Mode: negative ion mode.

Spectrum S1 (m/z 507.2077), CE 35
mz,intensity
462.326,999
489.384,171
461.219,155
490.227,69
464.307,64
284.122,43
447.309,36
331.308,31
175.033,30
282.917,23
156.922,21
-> Composition C22H35O13-; not identified further. A better scan would help confirm this. Some main peaks are unassigned, so the spectrum may be mixed. Observed at 42.3 min.

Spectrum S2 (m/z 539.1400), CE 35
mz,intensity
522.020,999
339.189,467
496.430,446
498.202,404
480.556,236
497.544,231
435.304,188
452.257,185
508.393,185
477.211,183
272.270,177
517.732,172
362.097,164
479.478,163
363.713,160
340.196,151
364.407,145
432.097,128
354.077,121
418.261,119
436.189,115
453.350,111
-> Ion formula probably C24H27O14-. A better scan would help confirm this. Some main peaks are unassigned, so the spectrum may be mixed. Observed at 42.3 min.

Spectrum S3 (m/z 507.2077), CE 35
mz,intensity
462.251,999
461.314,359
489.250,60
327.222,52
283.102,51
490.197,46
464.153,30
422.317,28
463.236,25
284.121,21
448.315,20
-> Composition C22H35O13-; not identified further. A better scan would help confirm this. Some main peaks are unassigned, so the spectrum may be mixed. Observed at 42.3 min.

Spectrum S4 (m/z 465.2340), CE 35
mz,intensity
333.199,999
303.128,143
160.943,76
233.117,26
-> Composition C21H37O11-; not identified further. This ion alone may not settle the call. Some main peaks are unassigned, so the spectrum may be mixed. Observed at 42.3 min.

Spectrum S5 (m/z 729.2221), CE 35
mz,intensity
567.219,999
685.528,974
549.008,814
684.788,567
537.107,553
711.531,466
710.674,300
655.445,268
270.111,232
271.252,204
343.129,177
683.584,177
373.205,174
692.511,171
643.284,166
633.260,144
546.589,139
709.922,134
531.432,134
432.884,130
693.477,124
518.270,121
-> Ion formula probably C32H41O19-. A better scan would help confirm this. Some main peaks are unassigned, so the spectrum may be mixed. Observed at 42.4 min.

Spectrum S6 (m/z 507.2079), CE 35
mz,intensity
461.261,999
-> Ion formula probably C22H35O13-. A better scan would help confirm this. Some main peaks are unassigned, so the spectrum may be mixed. Observed at 42.4 min.

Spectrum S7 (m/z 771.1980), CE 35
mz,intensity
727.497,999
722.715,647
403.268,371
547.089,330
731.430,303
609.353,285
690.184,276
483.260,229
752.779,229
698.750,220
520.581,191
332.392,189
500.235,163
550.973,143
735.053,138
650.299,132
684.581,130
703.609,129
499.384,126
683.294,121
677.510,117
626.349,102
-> Ion formula probably C33H39O21-. Some main peaks are unassigned, so the spectrum may be mixed. Observed at 42.4 min.

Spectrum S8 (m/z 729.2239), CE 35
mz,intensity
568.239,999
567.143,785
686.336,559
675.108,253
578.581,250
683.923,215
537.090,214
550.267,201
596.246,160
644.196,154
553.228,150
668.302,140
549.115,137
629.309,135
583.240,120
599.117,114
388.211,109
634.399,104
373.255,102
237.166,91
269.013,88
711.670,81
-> Ion formula probably C32H41O19-. A better scan would help confirm this. Some main peaks are unassigned, so the spectrum may be mixed. Observed at 42.5 min.

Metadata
Listed for the study as a whole: Petroselinum crispum, blank sample
Mass spectrometer: LTQ-FT (Thermo Fisher Scientific)
Sample metadata: treatment: cultivation shelf grown; tissue: root; cultivar: Paramount; organism: Petroselinum crispum
Title: LC-MS analysis of parsley
Repository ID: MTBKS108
